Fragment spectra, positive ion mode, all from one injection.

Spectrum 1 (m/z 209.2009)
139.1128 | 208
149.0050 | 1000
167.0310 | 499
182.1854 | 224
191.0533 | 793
Likely siloxane background ion. A better scan would help confirm this. Confidence 0.80. tR 1835 s.

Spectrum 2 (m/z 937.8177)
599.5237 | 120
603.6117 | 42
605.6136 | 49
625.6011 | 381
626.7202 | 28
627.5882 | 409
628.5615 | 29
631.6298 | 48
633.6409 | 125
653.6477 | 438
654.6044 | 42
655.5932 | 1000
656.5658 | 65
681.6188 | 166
Ion formula C59H110NaO6+; adduct and structure open. A better scan would help confirm this. tR 1750 s.

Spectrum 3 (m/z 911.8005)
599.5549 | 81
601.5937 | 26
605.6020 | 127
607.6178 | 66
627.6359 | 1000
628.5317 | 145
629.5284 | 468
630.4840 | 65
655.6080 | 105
Ion formula C57H108NaO6+; adduct and structure open. A better scan would help confirm this. tR 1752 s.

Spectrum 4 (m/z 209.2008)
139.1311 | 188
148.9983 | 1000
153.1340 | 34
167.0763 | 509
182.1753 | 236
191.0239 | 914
Likely siloxane background ion. A better scan would help confirm this. Confidence 0.93. tR 1869 s.

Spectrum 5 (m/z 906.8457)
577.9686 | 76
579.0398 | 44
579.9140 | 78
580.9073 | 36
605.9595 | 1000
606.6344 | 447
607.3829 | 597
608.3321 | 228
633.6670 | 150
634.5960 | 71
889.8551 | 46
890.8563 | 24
Ion formula probably C57H112NO6+. Much of the strong signal is not assigned to this ion. tR 1749 s.

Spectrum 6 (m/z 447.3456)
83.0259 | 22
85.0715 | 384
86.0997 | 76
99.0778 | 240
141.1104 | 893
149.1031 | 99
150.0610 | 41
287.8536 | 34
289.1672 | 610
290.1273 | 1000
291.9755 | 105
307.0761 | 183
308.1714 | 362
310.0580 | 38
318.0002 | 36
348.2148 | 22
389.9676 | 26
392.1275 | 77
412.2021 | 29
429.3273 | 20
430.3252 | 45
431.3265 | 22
Ion formula probably C28H47O4+. A better scan would help confirm this. Much of the strong signal is not assigned to this ion. tR 1823 s.

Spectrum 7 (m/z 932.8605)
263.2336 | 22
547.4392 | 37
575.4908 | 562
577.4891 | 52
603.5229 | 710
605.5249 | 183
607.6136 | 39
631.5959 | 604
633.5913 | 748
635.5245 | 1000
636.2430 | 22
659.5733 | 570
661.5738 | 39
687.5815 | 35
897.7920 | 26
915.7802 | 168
Ion formula C59H114NO6+; adduct and structure open. tR 1759 s.

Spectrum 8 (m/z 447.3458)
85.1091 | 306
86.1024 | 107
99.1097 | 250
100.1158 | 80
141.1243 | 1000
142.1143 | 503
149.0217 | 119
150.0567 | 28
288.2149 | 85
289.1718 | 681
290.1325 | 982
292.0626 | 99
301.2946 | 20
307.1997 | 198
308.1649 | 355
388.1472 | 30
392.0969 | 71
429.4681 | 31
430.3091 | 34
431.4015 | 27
Ion formula probably C28H47O4+. Much of the strong signal is not assigned to this ion. tR 1870 s.

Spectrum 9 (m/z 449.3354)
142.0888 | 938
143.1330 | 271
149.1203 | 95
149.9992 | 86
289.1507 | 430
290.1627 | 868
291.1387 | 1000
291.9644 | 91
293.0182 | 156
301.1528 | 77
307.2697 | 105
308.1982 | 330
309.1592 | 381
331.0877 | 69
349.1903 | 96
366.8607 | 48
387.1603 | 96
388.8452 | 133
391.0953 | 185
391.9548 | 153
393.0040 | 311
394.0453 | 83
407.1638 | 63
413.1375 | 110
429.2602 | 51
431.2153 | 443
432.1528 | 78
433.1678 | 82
Ion formula probably C26H45N2O4+. A better scan would help confirm this. Much of the strong signal is not assigned to this ion. tR 1785 s.

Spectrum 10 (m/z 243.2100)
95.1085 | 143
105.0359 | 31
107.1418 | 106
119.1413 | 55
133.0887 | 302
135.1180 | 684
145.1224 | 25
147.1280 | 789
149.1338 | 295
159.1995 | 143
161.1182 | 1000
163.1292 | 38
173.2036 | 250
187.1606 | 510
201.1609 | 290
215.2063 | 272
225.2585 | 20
Ion formula C18H27+; adduct and structure open. A better scan would help confirm this. Much of the strong signal is not assigned to this ion. tR 1747 s.

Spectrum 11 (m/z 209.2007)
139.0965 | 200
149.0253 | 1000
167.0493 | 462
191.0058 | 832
Ion formula C13H25N2+; adduct and structure open. A better scan would help confirm this. Much of the strong signal is not assigned to this ion. tR 1800 s.

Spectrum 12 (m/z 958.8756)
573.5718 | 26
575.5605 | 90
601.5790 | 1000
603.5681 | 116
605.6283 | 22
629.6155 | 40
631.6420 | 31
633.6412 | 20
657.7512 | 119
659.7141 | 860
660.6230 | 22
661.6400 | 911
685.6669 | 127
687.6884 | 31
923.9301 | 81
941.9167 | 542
Ion formula C61H116NO6+; adduct and structure open. A better scan would help confirm this. tR 1756 s.

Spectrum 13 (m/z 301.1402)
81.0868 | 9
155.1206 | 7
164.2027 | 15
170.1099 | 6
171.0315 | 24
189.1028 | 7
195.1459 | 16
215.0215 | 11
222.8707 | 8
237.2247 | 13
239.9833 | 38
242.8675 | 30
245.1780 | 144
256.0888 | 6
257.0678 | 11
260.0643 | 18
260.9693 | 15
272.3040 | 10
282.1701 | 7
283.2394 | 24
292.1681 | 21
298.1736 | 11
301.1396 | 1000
Ion formula probably C16H22NaO4+. A better scan would help confirm this. tR 1827 s.

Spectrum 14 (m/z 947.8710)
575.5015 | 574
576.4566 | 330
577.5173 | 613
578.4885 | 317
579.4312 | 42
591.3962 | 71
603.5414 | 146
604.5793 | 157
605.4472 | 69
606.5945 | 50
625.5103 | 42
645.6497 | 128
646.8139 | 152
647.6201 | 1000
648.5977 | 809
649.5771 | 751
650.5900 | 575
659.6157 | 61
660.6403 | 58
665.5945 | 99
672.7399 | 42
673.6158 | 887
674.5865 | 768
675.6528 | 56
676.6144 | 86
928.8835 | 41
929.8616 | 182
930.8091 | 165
Ion formula probably C59H115N2O6+. Confidence 0.80. tR 1755 s.
Peak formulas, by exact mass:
- 577.5173 = C37H69O4+
- 578.4885 = C36H66O5+•
- 649.5771 = C41H77O5+
- 659.6157 = C40H83O6+
- 672.7399 = C47H94N+
- 674.5865 = C43H78O5+•
- 929.8616 = C59H113N2O5+

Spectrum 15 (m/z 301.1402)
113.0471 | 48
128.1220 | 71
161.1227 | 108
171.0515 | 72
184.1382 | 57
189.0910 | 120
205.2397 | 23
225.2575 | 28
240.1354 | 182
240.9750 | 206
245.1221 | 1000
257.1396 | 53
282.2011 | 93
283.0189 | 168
Ion formula probably C16H22NaO4+. A better scan would help confirm this. tR 1795 s.

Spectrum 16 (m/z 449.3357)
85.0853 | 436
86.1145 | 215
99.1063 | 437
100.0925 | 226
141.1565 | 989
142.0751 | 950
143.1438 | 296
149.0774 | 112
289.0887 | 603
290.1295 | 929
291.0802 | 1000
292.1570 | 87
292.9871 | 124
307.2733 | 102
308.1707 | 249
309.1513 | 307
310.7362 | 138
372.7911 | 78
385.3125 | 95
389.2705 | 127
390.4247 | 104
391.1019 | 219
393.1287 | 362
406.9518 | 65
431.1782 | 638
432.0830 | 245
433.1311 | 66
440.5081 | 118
Ion formula probably C26H45N2O4+. A better scan would help confirm this. Much of the strong signal is not assigned to this ion. tR 1830 s.

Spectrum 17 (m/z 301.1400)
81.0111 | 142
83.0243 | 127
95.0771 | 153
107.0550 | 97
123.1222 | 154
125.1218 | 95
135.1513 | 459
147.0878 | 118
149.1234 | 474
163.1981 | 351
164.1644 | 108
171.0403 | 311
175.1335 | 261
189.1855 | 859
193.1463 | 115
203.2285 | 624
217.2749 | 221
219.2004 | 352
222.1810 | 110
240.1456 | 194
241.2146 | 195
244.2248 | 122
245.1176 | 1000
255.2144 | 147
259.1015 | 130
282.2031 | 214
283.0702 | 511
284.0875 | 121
Ion formula probably C16H22NaO4+. tR 1749 s.

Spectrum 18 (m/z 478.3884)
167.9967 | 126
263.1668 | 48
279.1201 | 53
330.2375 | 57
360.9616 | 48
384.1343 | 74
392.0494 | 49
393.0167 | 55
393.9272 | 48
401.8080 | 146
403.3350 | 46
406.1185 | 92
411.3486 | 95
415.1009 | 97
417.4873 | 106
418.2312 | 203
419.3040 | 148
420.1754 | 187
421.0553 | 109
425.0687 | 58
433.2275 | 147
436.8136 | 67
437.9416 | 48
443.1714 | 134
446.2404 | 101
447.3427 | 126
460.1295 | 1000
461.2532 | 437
Ion formula probably C29H52NO4+. A better scan would help confirm this. Much of the strong signal is not assigned to this ion. tR 1846 s.

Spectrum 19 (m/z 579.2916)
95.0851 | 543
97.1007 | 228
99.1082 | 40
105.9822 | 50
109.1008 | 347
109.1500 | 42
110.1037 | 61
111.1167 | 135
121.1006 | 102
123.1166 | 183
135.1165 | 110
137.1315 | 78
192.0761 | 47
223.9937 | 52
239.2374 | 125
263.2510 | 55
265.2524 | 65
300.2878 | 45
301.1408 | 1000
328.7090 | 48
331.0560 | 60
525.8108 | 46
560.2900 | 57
Ion formula probably C32H44NaO8+. Confidence 0.59. tR 1858 s.
Peak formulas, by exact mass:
- 95.0851 = C7H11+
- 97.1007 = C7H13+
- 109.1008 = C8H13+
- 111.1167 = C8H15+
- 121.1006 = C9H13+
- 123.1166 = C9H15+
- 135.1165 = C10H15+
- 137.1315 = C10H17+
- 239.2374 = C16H31O+
- 265.2524 = C18H33O+
- 301.1408 = C16H22NaO4+

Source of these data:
Organism or sample type: Homo sapiens
Method: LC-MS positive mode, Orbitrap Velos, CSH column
Material: plasma
Extract: modified Folch chloroform/methanol
Data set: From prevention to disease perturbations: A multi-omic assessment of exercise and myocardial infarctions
